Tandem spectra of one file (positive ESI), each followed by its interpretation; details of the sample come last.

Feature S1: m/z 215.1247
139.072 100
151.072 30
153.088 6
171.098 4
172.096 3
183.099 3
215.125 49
[M+H]+ of C7H14N6O2; a weak lead is 2-N,4-N-bis(methoxymethyl)-1,3,5-triazine-2,4,6-triamine, COCNc1nc(N)nc(NCOC)n1 or something close to it. (p = 0.51). RT = 0.6 min.
Structure candidates for C7H14N6O2 [M+H]+, most likely first: 2-N,2-N-bis(methoxymethyl)-1,3,5-triazine-2,4,6-triamine, COCN(COC)c1nc(N)nc(N)n1 30% | 2-N,4-N-bis(methoxymethyl)-1,3,5-triazine-2,4,6-triamine, COCNc1nc(N)nc(NCOC)n1 30% | other 40%

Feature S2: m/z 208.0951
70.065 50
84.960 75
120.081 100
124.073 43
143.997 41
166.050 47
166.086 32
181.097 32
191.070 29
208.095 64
Neutral losses: NH3 to 191.070, C2H2O to 166.086. By mass alone: 120.081 C8H10N+, 70.065 C4H8N+. Commonly read as 120.081 (phenylalanine immonium), 70.065 (proline immonium), though other structures fit. RT = 0.6 min

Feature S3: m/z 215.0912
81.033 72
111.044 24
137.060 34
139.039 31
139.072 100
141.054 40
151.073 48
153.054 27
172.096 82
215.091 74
By mass alone: 153.054 C8H9O3+, 141.054 C7H9O3+, 139.039 C7H7O3+, 111.044 C6H7O2+, 81.033 C5H5O+. RT = 0.6 min

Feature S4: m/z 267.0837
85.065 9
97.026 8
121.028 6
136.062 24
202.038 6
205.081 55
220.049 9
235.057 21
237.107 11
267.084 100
Ion formula C11H16NaO6+; adduct and structure open. A better scan would help confirm this. RT = 0.7 min

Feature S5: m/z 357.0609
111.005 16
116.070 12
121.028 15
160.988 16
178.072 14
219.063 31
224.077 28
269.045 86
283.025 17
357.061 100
By mass alone: 116.070 C5H10NO2+. RT = 0.7 min

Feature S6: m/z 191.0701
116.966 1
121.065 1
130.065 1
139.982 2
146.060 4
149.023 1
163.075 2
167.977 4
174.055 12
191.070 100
Probably not a sample metabolite as such: calcium adduct ion, CaC5H15N2O3+. (p = 0.60). RT = 0.7 min

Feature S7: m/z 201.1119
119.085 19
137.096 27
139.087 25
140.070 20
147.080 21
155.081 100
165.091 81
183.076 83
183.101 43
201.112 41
Fragment formulas: 183.101 C10H15O3+, 165.091 C10H13O2+. C10H17O4+; most likely C10H16O4 as [M+H]+. No structure assigned. (p = 0.88). RT = 0.7 min

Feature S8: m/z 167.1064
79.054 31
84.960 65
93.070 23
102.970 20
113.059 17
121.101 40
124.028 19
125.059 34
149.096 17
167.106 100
Fragment formulas: 149.096 C10H13O+, 125.059 C7H9O2+, 113.059 C6H9O2+, 93.070 C7H9+, 79.054 C6H7+. C10H15O2+; most likely C10H14O2 as [M+H]+. No structure assigned. (p = 0.73). RT = 0.8 min.
Structure candidates for C10H14O2 [M+H]+, most likely first: Perillic acid, C=C(C)C1CC=C(C(=O)O)CC1 20% | myrtenic acid, CC1(C)C2CC=C(C(=O)O)C1C2 6% | other 74%

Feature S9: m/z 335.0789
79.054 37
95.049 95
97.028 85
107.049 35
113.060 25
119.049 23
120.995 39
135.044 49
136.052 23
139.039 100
Ranked ion formulas (unconfirmed): C13H19O8S+ (90% of fragment height). If right, neutral C13H18O8S, [M+H]+. Assuming C13H19O8S+: main product ions: 139.039 C7H7O3+, 97.028 C5H5O2+, 95.049 C6H7O+. RT = 0.8 min

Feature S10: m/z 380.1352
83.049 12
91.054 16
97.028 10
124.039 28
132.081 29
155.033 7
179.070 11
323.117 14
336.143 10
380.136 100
By mass alone: 132.081 C9H10N+, 124.039 C6H6NO2+, 97.028 C5H5O2+, 91.054 C7H7+, 83.049 C5H7O+. Commonly read as 91.054 (benzyl or tropylium), though other structures fit. RT = 0.8 min

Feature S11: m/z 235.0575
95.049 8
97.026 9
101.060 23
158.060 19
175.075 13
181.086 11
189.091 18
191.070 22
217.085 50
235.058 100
Ion formula probably C10H12NaO5+. Another ion of the same compound would help confirm this. RT = 0.9 min

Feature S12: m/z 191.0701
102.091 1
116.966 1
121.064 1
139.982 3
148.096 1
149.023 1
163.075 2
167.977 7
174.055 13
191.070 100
Ion formula probably C11H11O3+. A better scan would help confirm this. RT = 0.9 min

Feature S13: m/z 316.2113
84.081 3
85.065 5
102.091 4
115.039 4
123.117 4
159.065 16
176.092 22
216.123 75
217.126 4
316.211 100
Fragments: 216.123 C10H18NO4+, 176.092 C7H14NO4+, 159.065 C7H11O4+, 85.065 C5H9O+. [M+H]+ of C16H29NO5; best candidate, uncertain: COC(=O)CCC(=O)OCCN1C(C)(C)CC(O)CC1(C)C. (p = 0.66). RT = 0.9 min.
Structure candidates for C16H29NO5 [M+H]+, most likely first: COC(=O)CCC(=O)OCCN1C(C)(C)CC(O)CC1(C)C 66% | C=C(CC(=O)OC)OOCCN1C(C)(C)CC(O)CC1(C)C 6% | COC(=O)CCC(=O)OCCN1C(C)(C)CCC(O)C1(C)C 3% | other 25%

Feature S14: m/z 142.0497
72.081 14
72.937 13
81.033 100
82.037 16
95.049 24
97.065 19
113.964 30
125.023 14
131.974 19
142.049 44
Ion formula C6H8NO3+; adduct and structure open. A better scan would help confirm this. RT = 0.9 min

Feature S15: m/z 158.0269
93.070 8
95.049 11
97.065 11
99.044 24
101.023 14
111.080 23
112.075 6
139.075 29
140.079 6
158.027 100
By mass alone: 99.044 C5H7O2+, 95.049 C6H7O+. RT = 0.9 min

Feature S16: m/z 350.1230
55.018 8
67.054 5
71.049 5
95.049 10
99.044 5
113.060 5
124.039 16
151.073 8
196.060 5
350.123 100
Peaks explained: 196.060 C9H10NO4+, 124.039 C6H6NO2+, 99.044 C5H7O2+, 95.049 C6H7O+, 67.054 C5H7+, 55.018 C3H3O+. Ion formula probably C17H20NO7+. (p = 0.63). RT = 0.9 min

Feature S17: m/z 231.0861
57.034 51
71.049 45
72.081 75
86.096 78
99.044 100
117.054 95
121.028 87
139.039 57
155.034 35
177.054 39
Neutral losses: 3 H2O to 177.054, C5H8O4 to 99.044. By mass alone: 139.039 C7H7O3+, 117.054 C5H9O3+, 99.044 C5H7O2+, 72.081 C4H10N+, 57.034 C3H5O+. RT = 0.9 min

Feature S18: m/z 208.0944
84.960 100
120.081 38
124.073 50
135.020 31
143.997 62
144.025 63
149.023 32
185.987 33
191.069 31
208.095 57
Ion formula probably C9H15NNaO3+. Another ion of the same compound would help confirm this. RT = 0.9 min

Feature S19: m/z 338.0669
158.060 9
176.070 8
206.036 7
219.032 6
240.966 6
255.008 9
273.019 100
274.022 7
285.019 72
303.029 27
Peaks explained: 303.029 C12H13Cl2N2O3+, 285.019 C12H11Cl2N2O2+, 273.019 C11H11Cl2N2O2+, 158.060 C10H8NO+. C12H18Cl2N3O4+; most likely C12H14Cl2N2O4 as [M+NH4]+. No structure assigned. Class: Benzene and substituted derivatives. (p = 0.86). RT = 1.0 min.
Structure candidates for C12H14Cl2N2O4 [M+NH4]+, most likely first: NC(=O)c1ccc(C(O)C(CO)NC(=O)C(Cl)Cl)cc1 18% | O=CNc1ccc(C(O)C(CO)NC(=O)C(Cl)Cl)cc1 (in silico) 12% | other 70%

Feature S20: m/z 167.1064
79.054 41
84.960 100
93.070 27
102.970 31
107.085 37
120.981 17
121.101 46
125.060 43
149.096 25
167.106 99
Peaks explained: 149.096 C10H13O+, 125.060 C7H9O2+, 107.085 C8H11+, 93.070 C7H9+, 79.054 C6H7+. C10H15O2+; most likely C10H14O2 as [M+H]+. No structure assigned. (p = 0.75). RT = 1.0 min.
Structure candidates for C10H14O2 [M+H]+, most likely first: Perillic acid, C=C(C)C1CC=C(C(=O)O)CC1 20% | myrtenic acid, CC1(C)C2CC=C(C(=O)O)C1C2 6% | other 74%

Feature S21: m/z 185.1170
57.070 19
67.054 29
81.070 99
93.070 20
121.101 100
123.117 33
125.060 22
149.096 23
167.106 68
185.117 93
Neutral losses: H2O to 167.106, 2 H2O to 149.096. By mass alone: 125.060 C7H9O2+, 123.117 C9H15+, 93.070 C7H9+, 81.070 C6H9+, 67.054 C5H7+. RT = 1.0 min

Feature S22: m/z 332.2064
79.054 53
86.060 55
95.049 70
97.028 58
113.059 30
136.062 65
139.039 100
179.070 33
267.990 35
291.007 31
Ion formula probably C16H30NO6+. A better scan would help confirm this. (p = 0.74). RT = 1.0 min

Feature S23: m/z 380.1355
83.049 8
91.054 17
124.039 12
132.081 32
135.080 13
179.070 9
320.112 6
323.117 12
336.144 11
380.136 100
By mass alone: 135.080 C9H11O+, 132.081 C9H10N+, 124.039 C6H6NO2+, 91.054 C7H7+, 83.049 C5H7O+. Commonly read as 91.054 (benzyl or tropylium), though other structures fit. RT = 1.0 min

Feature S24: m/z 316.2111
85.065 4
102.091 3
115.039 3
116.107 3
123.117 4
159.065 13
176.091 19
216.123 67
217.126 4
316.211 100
Fragment formulas: 216.123 C10H18NO4+, 176.091 C7H14NO4+. [M+H]+ of C16H29NO5; best candidate, uncertain: COC(=O)CCC(=O)OCCN1C(C)(C)CC(O)CC1(C)C. (p = 0.66). RT = 1.1 min.
Structure candidates for C16H29NO5 [M+H]+, most likely first: COC(=O)CCC(=O)OCCN1C(C)(C)CC(O)CC1(C)C 66% | C=C(CC(=O)OC)OOCCN1C(C)(C)CC(O)CC1(C)C 6% | COC(=O)CCC(=O)OCCN1C(C)(C)CCC(O)C1(C)C 3% | other 25%

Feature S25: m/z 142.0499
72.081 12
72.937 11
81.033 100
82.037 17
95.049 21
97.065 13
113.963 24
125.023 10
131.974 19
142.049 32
Ion formula probably C6H8NO3+. A better scan would help confirm this. RT = 1.1 min

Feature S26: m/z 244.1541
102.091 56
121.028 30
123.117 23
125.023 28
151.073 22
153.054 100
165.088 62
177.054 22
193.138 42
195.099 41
Ion formula C12H22NO4+; adduct and structure open. A better scan would help confirm this. RT = 1.1 min

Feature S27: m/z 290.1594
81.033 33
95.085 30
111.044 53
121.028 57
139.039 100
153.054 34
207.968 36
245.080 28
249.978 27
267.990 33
C13H24NO6+; most likely C13H20O6 as [M+NH4]+. No structure assigned. A better scan would help confirm this. (p = 0.87). RT = 1.1 min

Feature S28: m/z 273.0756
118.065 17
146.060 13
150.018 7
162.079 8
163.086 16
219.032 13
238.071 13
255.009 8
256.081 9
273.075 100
Probably not a sample metabolite as such: calcium adduct ion, CaC9H17N2O5+. (p = 0.50). RT = 1.1 min

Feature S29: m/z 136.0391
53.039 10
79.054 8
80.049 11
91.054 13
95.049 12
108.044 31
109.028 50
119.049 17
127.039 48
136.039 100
Fragment formulas: 109.028 C6H5O2+, 108.044 C6H6NO+, 80.049 C5H6N+, 53.039 C4H5+. Ion formula C7H6NO2+; adduct and structure open. RT = 1.2 min

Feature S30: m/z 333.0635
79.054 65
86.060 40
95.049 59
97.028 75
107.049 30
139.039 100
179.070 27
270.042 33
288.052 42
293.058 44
By mass alone: 139.039 C7H7O3+, 97.028 C5H5O2+, 95.049 C6H7O+, 86.060 C4H8NO+, 79.054 C6H7+. RT = 1.2 min

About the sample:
Organism or sample type: Alternaria
MS platform: Q Exactive
Preparation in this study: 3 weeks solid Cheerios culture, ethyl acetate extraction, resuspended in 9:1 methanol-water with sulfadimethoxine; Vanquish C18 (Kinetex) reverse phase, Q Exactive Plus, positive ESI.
Material: fungal culture extract
Method: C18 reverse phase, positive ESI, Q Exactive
Extract: ethyl acetate
Time: 3 weeks
Project: Chemical and Genetic Fungal Diversity
Tags: LCMS, ALTERNARIA
